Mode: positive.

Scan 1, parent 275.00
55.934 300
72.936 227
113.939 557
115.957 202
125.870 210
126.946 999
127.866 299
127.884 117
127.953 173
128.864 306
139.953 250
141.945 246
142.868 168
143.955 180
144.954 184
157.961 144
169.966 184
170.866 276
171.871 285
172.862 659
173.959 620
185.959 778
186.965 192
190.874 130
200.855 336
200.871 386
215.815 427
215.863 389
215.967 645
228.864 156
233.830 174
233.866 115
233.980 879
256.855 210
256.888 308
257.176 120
Likely inorganic or metal-containing ion. (p = 0.80). Eluted at 1189 s.

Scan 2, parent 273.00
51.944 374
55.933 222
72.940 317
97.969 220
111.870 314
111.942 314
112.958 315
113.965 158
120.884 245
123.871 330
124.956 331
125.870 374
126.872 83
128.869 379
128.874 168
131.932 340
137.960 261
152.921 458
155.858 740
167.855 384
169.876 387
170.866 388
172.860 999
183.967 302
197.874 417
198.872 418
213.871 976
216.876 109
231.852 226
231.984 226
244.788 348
Likely inorganic or metal-containing ion. This scan alone may not settle the call. (p = 0.78). Eluted at 1189 s.

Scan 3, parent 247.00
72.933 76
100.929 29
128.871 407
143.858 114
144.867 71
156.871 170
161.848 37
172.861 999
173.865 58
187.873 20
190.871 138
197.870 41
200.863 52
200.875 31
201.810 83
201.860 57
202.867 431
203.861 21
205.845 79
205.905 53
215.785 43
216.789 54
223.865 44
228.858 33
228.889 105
Likely inorganic or metal-containing ion. (p = 0.80). Eluted at 1189 s.

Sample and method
Source: Mus musculus
Instrument: ABI Sciex 5600 TripleTOF
Sample: material: serum; treatment: none (chow diet); genotype: wild type; chromatography: Reversed phase; ACQUITY UPLC BEH C18 (100 x 2.1mm,1.7um)
Study: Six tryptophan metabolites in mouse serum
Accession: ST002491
